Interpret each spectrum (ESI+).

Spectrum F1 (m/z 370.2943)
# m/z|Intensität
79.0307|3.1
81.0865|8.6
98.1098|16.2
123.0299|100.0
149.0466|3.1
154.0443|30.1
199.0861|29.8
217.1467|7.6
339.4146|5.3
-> Tentative composition C21H40NO4+. This scan alone may not settle the call. Much of the strong signal is not assigned to this ion. RT 3.6 min.

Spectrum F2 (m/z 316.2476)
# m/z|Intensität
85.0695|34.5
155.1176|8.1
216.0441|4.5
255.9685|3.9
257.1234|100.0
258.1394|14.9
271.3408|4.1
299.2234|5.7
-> Composition C17H34NO4+; not identified further. This scan alone may not settle the call. Much of the strong signal is not assigned to this ion. RT 3.5 min.

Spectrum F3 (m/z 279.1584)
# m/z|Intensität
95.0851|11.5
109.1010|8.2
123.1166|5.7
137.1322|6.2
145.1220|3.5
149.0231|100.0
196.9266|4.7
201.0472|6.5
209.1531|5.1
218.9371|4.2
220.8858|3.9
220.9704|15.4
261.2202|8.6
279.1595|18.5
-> Ion C16H23O4+, likely [M+H]+ of C16H22O4; structure open. Likely class: Benzene and substituted derivatives. RT 3.4 min.
Fragment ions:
  95.0851: C7H11+
  109.1010: C8H13+
  123.1166: C9H15+
  137.1322: C10H17+
  149.0231: C8H5O3+
  209.1531: C13H21O2+ (loss of C3H2O2)
  279.1595: precursor
Possible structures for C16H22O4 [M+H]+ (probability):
  Dibutyl phthalate, CCCCOC(=O)c1ccccc1C(=O)OCCCC: 0.30
  Diisobutyl phthalate, CC(C)COC(=O)c1ccccc1C(=O)OCC(C)C: 0.11
  MEHP, CCCCC(CC)COC(=O)c1ccccc1C(=O)O: 0.08
  Octyl hydrogen phthalate, CCCCCCCCOC(=O)c1ccccc1C(=O)O: 0.05
  none of these: 0.46

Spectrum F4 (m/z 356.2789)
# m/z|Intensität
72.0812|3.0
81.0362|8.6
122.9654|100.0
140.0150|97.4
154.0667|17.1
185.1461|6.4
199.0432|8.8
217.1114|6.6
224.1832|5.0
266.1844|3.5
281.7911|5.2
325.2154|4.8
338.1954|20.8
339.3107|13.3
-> Tentative composition C20H38NO4+. This scan alone may not settle the call. Much of the strong signal is not assigned to this ion. RT 3.5 min.

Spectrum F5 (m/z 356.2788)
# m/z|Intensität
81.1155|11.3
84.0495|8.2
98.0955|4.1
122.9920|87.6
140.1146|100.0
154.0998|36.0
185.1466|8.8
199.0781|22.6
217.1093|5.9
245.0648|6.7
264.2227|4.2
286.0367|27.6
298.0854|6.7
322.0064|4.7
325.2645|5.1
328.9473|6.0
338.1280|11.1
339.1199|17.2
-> Tentative composition C20H38NO4+. This scan alone may not settle the call. Much of the strong signal is not assigned to this ion. RT 3.3 min.

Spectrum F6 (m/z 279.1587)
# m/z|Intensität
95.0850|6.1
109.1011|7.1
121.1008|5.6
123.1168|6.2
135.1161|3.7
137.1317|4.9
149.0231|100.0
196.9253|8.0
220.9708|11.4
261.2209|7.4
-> Ion C16H23O4+, likely [M+H]+ of C16H22O4; structure open. RT 3.2 min.
Fragment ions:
  95.0850: C7H11+
  109.1011: C8H13+
  121.1008: C9H13+
  123.1168: C9H15+
  137.1317: C10H17+
  149.0231: C8H5O3+
Possible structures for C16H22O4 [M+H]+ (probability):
  Dibutyl phthalate, CCCCOC(=O)c1ccccc1C(=O)OCCCC: 0.30
  Diisobutyl phthalate, CC(C)COC(=O)c1ccccc1C(=O)OCC(C)C: 0.11
  MEHP, CCCCC(CC)COC(=O)c1ccccc1C(=O)O: 0.08
  Octyl hydrogen phthalate, CCCCCCCCOC(=O)c1ccccc1C(=O)O: 0.05
  none of these: 0.46

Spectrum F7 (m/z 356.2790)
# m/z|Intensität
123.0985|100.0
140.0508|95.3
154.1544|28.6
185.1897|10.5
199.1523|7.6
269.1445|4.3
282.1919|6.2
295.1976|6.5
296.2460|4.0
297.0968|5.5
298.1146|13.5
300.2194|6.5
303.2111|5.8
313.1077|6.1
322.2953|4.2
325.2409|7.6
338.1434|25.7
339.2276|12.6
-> Tentative composition C20H38NO4+. This scan alone may not settle the call. Much of the strong signal is not assigned to this ion. RT 3.2 min.

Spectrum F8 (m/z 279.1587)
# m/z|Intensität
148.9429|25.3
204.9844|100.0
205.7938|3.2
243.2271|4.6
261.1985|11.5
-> Composition C16H23O4+; not identified further. This scan alone may not settle the call. Much of the strong signal is not assigned to this ion. RT 3.2 min.

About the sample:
Mass spectrometer: LTQ Velos ETD
Sample: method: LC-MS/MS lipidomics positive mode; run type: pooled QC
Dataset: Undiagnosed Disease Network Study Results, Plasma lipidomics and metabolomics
